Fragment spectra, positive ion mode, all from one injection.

Scan(title=1, parent_mz=300.2010, charge_state="1+", peaks=[(45.035,100,"C2H5O+"),(87.045,4),(89.060,81,"C4H9O2+"),(97.067,7),(98.066,9),(111.052,11),(133.086,22,"C6H13O3+"),(147.082,7,"C10H11O+"),(177.112,3),(210.185,9),(283.171,15)])
Assignment: Likely Hexaethylene glycol, OCCOCCOCCOCCOCCOCCO (C12H26O7, [M+NH4]+). (p = 0.89).
Structure candidates for C12H26O7 [M+NH4]+, most likely first: Hexaethylene glycol, OCCOCCOCCOCCOCCOCCO (89%); something else (11%)

Scan(title=2, parent_mz=438.3772, charge_state="1+", peaks=[(45.035,39,"C2H5O+"),(45.044,31),(69.070,15,"C5H9+"),(89.059,56),(90.061,9),(108.075,14),(110.103,16),(131.070,9,"C6H11O3+"),(133.086,56),(151.097,17,"C6H15O4+"),(163.151,3),(177.109,11),(239.148,100,"C10H23O6+"),(249.181,15),(411.045,13)])
Assignment: Tentatively 2-[2-[2-[2-(2-tridecoxyethoxy)ethoxy]ethoxy]ethoxy]ethanol, CCCCCCCCCCCCCOCCOCCOCCOCCOCCO or a related isomer (C23H48O6, [M+NH4]+). Likely class: Organooxygen compounds. (p = 0.51).
Structure candidates for C23H48O6 [M+NH4]+, most likely first: 2-[2-[2-[2-(2-tridecoxyethoxy)ethoxy]ethoxy]ethoxy]ethanol, CCCCCCCCCCCCCOCCOCCOCCOCCOCCO (35%); CCCCCCCCCCCC(C)OCCOCCOCCOCCOCCO (in silico) (5%); something else (60%)

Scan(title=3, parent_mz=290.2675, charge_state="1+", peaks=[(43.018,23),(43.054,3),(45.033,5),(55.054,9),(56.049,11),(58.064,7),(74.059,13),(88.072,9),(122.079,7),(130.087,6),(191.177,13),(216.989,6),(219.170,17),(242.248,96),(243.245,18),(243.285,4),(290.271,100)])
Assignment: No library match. Candidate ion formulas, none certain: C16H36NO3+, score 0.44. Low-mass fragments fit 122.079 C4H12NO3+, 74.059 C3H8NO+, 58.064 C3H8N+, 56.049 C3H6N+, 55.054 C4H7+, 45.033 C2H5O+, 43.018 C2H3O+.

Scan(title=4, parent_mz=134.1170, charge_state="1+", peaks=[(45.035,6),(64.929,17),(72.083,4),(86.097,100,"C5H12N+ (CH4O2 lost)")])
Assignment: Best ion formula, uncertain: C6H16NO2+. The call may need more than this one scan. (p = 0.69).

Scan(title=5, parent_mz=419.3141, charge_state="1+", peaks=[(41.038,26,"C3H5+"),(43.056,10,"C3H7+"),(45.045,50),(57.071,40,"C4H9+"),(59.059,25),(71.086,82,"C5H11+"),(85.102,35,"C6H13+"),(107.033,19,"C3H7O4+"),(111.042,3),(127.149,6,"C9H19+"),(149.022,100,"C8H5O3+"),(149.070,3),(153.092,5,"C9H13O2+"),(190.241,3),(193.197,12,"C14H25+"),(265.088,18)])
Assignment: Tentatively Diisononyl phthalate, CC(C)CCCCCCOC(=O)c1ccccc1C(=O)OCCCCCCC(C)C or a related isomer (C26H42O4, [M+H]+). Likely class: Benzene and substituted derivatives. (p = 0.66).
Structure candidates for C26H42O4 [M+H]+, most likely first: Diisononyl phthalate, CC(C)CCCCCCOC(=O)c1ccccc1C(=O)OCCCCCCC(C)C (66%); Bis(3,5,5-trimethylhexyl) phthalate, CC(CCOC(=O)c1ccccc1C(=O)OCCC(C)CC(C)(C)C)CC(C)(C)C (8%); something else (26%)

Scan(title=6, parent_mz=327.1999, charge_state="1+", peaks=[(44.050,12),(45.034,59,"C2H5O+"),(75.028,33),(89.060,100,"C4H9O2+"),(98.984,22),(100.111,14),(101.056,7),(109.060,5),(133.085,56,"C6H13O3+"),(134.089,22),(139.013,16),(177.122,14),(230.162,7),(242.111,14),(269.139,16),(285.115,18),(310.243,8)])
Assignment: Tentatively heptaethylene glycol, OCCOCCOCCOCCOCCOCCOCCO or a related isomer (C14H30O8, [M+H]+). (p = 0.60).
Structure candidates for C14H30O8 [M+H]+, most likely first: heptaethylene glycol, OCCOCCOCCOCCOCCOCCOCCO (39%); something else (61%)

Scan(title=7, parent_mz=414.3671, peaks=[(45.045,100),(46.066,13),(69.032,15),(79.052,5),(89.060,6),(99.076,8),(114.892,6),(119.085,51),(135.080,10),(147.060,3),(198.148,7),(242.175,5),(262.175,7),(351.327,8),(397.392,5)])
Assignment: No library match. Candidate ion formulas, none certain: C23H48N3O3+, score 0.69. The first would be C23H47N3O3 as [M+H]+. Assuming C23H48N3O3+: fragment formulas: 242.175 C13H24NO3+, 198.148 C11H20NO2+, 135.080 C9H11O+, 119.085 C9H11+, 69.032 C4H5O+, 46.066 C2H8N+.

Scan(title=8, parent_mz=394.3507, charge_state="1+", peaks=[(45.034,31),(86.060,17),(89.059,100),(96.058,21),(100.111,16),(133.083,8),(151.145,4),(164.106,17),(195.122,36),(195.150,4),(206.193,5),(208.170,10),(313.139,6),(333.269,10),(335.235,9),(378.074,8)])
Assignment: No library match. No formula scored well. Low-mass fragments fit 100.111 C6H14N+, 89.059 C4H9O2+, 86.060 C4H8NO+, 45.034 C2H5O+.

Scan(title=9, parent_mz=300.2010, charge_state="1+", peaks=[(45.034,100,"C2H5O+"),(61.074,5),(87.043,3),(89.059,35,"C4H9O2+"),(93.069,7,"C7H9+"),(97.099,8),(110.093,8),(133.085,31,"C6H13O3+"),(139.070,3),(159.081,4,"C11H11O+"),(173.113,3),(177.109,8),(210.185,5),(238.177,8),(283.180,6)])
Assignment: Likely Hexaethylene glycol, OCCOCCOCCOCCOCCOCCO (C12H26O7, [M+NH4]+). (p = 0.88).
Structure candidates for C12H26O7 [M+NH4]+, most likely first: Hexaethylene glycol, OCCOCCOCCOCCOCCOCCO (88%); something else (12%)

Scan(title=10, parent_mz=246.2415, charge_state="1+", peaks=[(43.054,19,"C3H7+"),(45.033,4,"C2H5O+"),(45.045,1),(88.076,24,"C4H10NO+"),(102.091,21,"C5H12NO+"),(102.127,1),(106.084,8),(124.084,33),(159.083,6),(161.126,4),(188.132,5),(228.223,9),(246.243,100,"precursor")])
Assignment: Best ion formula, uncertain: C14H32NO2+. This scan alone may not settle the call. (p = 0.81).
Structure candidates, most likely first: CCCCCCCCC(C)NC(C)(CO)CO as [M+H]+ (in silico) (5%); 2-(decylamino)-2-methylpropane-1,3-diol, CCCCCCCCCCNC(C)(CO)CO as [M+H]+ (4%); Myristic acid, CCCCCCCCCCCCCC(=O)O as [M+NH4]+ (4%); something else (87%)

Scan(title=11, parent_mz=290.2675, charge_state="1+", peaks=[(43.054,11,"C3H7+"),(56.049,32,"C3H6N+"),(57.069,6,"C4H9+"),(60.044,4,"C2H6NO+"),(70.064,3),(74.059,7,"C3H8NO+"),(88.075,30,"C4H10NO+"),(107.090,6),(122.079,8,"C4H12NO3+"),(153.052,4),(171.098,9),(174.095,5),(216.981,5),(230.139,6),(242.247,95,"C15H32NO+ (CH4O2 lost)"),(243.249,5),(290.269,100,"precursor")])
Assignment: Tentatively N,N-bis(2-hydroxyethyl)dodecan-1-amine oxide, CCCCCCCCCCCC[N+]([O-])(CCO)CCO or a related isomer (C16H35NO3, [M+H]+). Likely class: Organonitrogen compounds. (p = 0.59).
Structure candidates for C16H35NO3 [M+H]+, most likely first: N,N-bis(2-hydroxyethyl)dodecan-1-amine oxide, CCCCCCCCCCCC[N+]([O-])(CCO)CCO (59%); something else (41%)

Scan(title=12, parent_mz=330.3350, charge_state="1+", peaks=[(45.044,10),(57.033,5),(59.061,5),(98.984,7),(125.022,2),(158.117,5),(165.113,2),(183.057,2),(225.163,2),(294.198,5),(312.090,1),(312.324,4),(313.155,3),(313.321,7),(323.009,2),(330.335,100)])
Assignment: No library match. No formula scored well. Neutral losses: H2O to 312.324. Low-mass fragments fit 59.061 C2H7N2+, 57.033 C3H5O+.

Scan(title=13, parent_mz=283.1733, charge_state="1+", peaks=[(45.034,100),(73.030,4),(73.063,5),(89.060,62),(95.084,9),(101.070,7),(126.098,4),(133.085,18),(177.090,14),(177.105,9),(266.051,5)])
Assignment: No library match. Candidate ion formulas, none certain: C12H27O7+, score 0.57. The first would be C12H26O7 as [M+H]+. Assuming C12H27O7+: fragments: 133.085 C6H13O3+, 89.060 C4H9O2+, 73.063 C4H9O+, 45.034 C2H5O+.

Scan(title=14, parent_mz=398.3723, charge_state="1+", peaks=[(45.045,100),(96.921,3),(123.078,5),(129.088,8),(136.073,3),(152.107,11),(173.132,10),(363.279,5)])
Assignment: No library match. Candidate ion formulas, none certain: C23H48N3O2+, score 0.55. The first would be C23H47N3O2 as [M+H]+. Assuming C23H48N3O2+: peaks explained: 173.132 C13H17+, 152.107 C9H14NO+.

Scan(title=15, parent_mz=344.2270, charge_state="1+", peaks=[(45.034,100,"C2H5O+"),(64.929,12),(73.065,14,"C4H9O+"),(86.095,10),(89.060,72,"C4H9O2+"),(115.056,15),(115.071,8),(133.086,45,"C6H13O3+"),(134.080,5),(177.112,6,"C8H17O4+"),(210.180,10),(238.178,22),(248.110,6),(255.205,10),(255.228,7),(283.257,6),(326.286,5),(327.196,10)])
Assignment: [M+NH4]+ of C14H30O8; best candidate, uncertain: heptaethylene glycol, OCCOCCOCCOCCOCCOCCOCCO. This ion alone may not settle the call. (p = 0.54).

Scan(title=16, parent_mz=226.1791, peaks=[(57.069,49,"C4H9+"),(69.071,41,"C5H9+"),(81.070,62,"C6H9+"),(83.086,100,"C6H11+"),(86.060,58,"C4H8NO+"),(93.071,82,"C7H9+"),(93.097,11),(97.099,17),(121.100,79,"C9H13+"),(135.044,10),(137.059,32),(145.064,17),(156.172,55),(163.036,63),(173.131,15,"C13H17+ (2 H2O + NH3 lost)"),(180.098,10),(180.171,76),(181.167,43)])
Assignment: C13H24NO2+; most likely C13H23NO2 as [M+H]+. No structure assigned. (p = 0.78).

Scan(title=17, parent_mz=300.2010, charge_state="1+", peaks=[(43.054,4),(45.034,81,"C2H5O+"),(57.070,14,"C4H9+"),(73.066,11,"C4H9O+"),(89.060,100,"C4H9O2+"),(115.054,7,"C9H7+"),(133.085,51,"C6H13O3+"),(155.070,6,"C8H11O3+"),(210.183,21),(213.142,7),(220.170,7),(256.130,8)])
Assignment: Likely Hexaethylene glycol, OCCOCCOCCOCCOCCOCCO (C12H26O7, [M+NH4]+). (p = 0.88).
Structure candidates for C12H26O7 [M+NH4]+, most likely first: Hexaethylene glycol, OCCOCCOCCOCCOCCOCCO (88%); something else (12%)

Scan(title=18, parent_mz=290.2675, charge_state="1+", peaks=[(45.034,8,"C2H5O+"),(56.050,22,"C3H6N+"),(58.065,13,"C3H8N+"),(74.059,19,"C3H8NO+"),(88.075,6,"C4H10NO+"),(102.053,9,"C4H8NO2+"),(118.084,36),(119.086,4),(122.082,7,"C4H12NO3+"),(139.109,14),(149.067,11),(206.139,9),(216.981,22),(242.247,100,"C15H32NO+ (CH4O2 lost)"),(243.101,5),(243.245,21),(249.125,5),(290.266,72,"precursor")])
Assignment: Tentatively N,N-bis(2-hydroxyethyl)dodecan-1-amine oxide, CCCCCCCCCCCC[N+]([O-])(CCO)CCO or a related isomer (C16H35NO3, [M+H]+). Likely class: Organonitrogen compounds. (p = 0.58).
Structure candidates for C16H35NO3 [M+H]+, most likely first: N,N-bis(2-hydroxyethyl)dodecan-1-amine oxide, CCCCCCCCCCCC[N+]([O-])(CCO)CCO (58%); something else (42%)

Scan(title=19, parent_mz=123.0802, peaks=[(42.035,49),(43.018,49,"C2H3O+ (C6H8 lost)"),(55.055,40,"C4H7+ (C4H4O lost)"),(67.055,41,"C5H7+ (C3H4O lost)"),(67.086,3),(68.048,24),(77.039,31,"C6H5+ (C2H6O lost)"),(79.053,26,"C6H7+ (C2H4O lost)"),(81.035,7,"C5H5O+ (C3H6 lost)"),(81.070,21,"C6H9+ (C2H2O lost)"),(94.041,21),(105.068,32,"C8H9+ (H2O lost)"),(107.049,31,"C7H7O+ (CH4 lost)"),(108.074,3),(123.080,100,"precursor")])
Assignment: C8H11O+; most likely C8H10O as [M+H]+. No structure assigned. (p = 0.96).
Structure candidates for C8H10O [M+H]+, most likely first: 4-ethylcyclohexa-2,5-dien-1-one, CCC1C=CC(=O)C=C1 (16%); 3-Ethylphenol, CCc1cccc(O)c1 (5%); 2-Ethylphenol, CCc1ccccc1O (5%); something else (74%)

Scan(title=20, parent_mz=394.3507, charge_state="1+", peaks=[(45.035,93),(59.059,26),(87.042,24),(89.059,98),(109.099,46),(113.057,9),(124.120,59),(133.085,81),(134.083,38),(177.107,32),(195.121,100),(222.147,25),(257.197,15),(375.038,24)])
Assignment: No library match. No formula scored well. Low-mass fragments fit 89.059 C4H9O2+, 59.059 C2H7N2+, 45.035 C2H5O+.

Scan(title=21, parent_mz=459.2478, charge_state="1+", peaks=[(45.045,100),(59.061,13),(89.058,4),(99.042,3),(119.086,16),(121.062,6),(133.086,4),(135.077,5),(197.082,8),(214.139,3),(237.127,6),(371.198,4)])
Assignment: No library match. Candidate ion formulas, none certain: C25H35N2O6+, score 0.41. Low-mass fragments fit 119.086 C9H11+, 59.061 C2H7N2+.

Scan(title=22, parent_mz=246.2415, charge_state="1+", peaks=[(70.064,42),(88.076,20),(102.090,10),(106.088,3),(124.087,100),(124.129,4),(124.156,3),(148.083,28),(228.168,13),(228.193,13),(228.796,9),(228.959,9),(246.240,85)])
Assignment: Best ion formula, uncertain: C14H32NO2+.

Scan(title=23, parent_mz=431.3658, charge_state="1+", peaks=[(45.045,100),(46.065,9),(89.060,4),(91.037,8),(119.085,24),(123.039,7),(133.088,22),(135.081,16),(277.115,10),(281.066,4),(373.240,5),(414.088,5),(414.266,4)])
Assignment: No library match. No formula scored well. Low-mass fragments fit 91.037 C3H7O3+, 46.065 C2H8N+.

Scan(title=24, parent_mz=344.2270, charge_state="1+", peaks=[(43.018,9,"C2H3O+"),(45.034,78,"C2H5O+"),(89.060,100,"C4H9O2+"),(97.064,5,"C6H9O+"),(123.112,4),(131.065,5),(133.085,72,"C6H13O3+"),(150.091,3),(177.111,11,"C8H17O4+"),(189.114,8),(195.116,7),(210.184,19,"C13H24NO+"),(238.175,9),(239.148,4),(255.205,6),(283.189,6)])
Assignment: Likely heptaethylene glycol, OCCOCCOCCOCCOCCOCCOCCO (C14H30O8, [M+NH4]+). Likely class: Organooxygen compounds. (p = 0.87).
Structure candidates for C14H30O8 [M+NH4]+, most likely first: heptaethylene glycol, OCCOCCOCCOCCOCCOCCOCCO (87%); something else (13%)

Scan(title=25, parent_mz=300.2010, charge_state="1+", peaks=[(43.018,10,"C2H3O+"),(45.034,93,"C2H5O+"),(72.081,4),(83.086,8,"C6H11+"),(89.060,100,"C4H9O2+"),(119.083,9),(133.085,26,"C6H13O3+"),(149.054,6),(151.096,4),(159.080,4,"C11H11O+"),(175.038,11),(177.109,14),(177.122,10),(210.183,9),(241.218,7),(265.212,5)])
Assignment: Likely Hexaethylene glycol, OCCOCCOCCOCCOCCOCCO (C12H26O7, [M+NH4]+). (p = 0.88).
Structure candidates for C12H26O7 [M+NH4]+, most likely first: Hexaethylene glycol, OCCOCCOCCOCCOCCOCCO (88%); something else (12%)

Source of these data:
Source: Homo sapiens
MS platform: 6545 Q-TOF LC/MS
Study: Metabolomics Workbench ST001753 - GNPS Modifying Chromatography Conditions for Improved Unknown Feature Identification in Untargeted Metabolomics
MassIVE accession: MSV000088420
